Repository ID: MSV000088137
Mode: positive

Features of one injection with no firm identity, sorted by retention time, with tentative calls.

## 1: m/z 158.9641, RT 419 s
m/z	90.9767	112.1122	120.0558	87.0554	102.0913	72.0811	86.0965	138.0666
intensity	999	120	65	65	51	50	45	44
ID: No annotation.

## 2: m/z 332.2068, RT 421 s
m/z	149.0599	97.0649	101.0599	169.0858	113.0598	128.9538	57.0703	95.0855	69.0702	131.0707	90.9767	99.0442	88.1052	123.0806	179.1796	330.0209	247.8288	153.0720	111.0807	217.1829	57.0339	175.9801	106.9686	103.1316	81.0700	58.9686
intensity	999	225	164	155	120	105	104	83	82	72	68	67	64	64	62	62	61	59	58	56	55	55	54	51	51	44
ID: Ion formula probably C16H30NO6+.
Fragment ions: 57.0339 = C3H5O+ | 57.0703 = C4H9+ | 69.0702 = C5H9+ | 81.0700 = C6H9+ | 95.0855 = C7H11+ | 97.0649 = C6H9O+ | 99.0442 = C5H7O2+ | 101.0599 = C5H9O2+ | 111.0807 = C7H11O+ | 113.0598 = C6H9O2+ | 123.0806 = C8H11O+ | 131.0707 = C6H11O3+ | 149.0599 = C9H9O2+ | 169.0858 = C9H13O3+ | 179.1796 = C13H23+

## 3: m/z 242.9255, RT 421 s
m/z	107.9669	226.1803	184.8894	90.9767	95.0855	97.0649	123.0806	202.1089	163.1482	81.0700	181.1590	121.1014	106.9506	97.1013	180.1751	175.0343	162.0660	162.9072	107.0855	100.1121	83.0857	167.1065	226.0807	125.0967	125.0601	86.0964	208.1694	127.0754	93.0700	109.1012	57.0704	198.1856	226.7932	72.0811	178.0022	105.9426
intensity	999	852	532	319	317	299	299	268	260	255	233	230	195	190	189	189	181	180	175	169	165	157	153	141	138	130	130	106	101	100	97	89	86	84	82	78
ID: Likely inorganic or metal-containing ion. This scan alone may not settle the call.
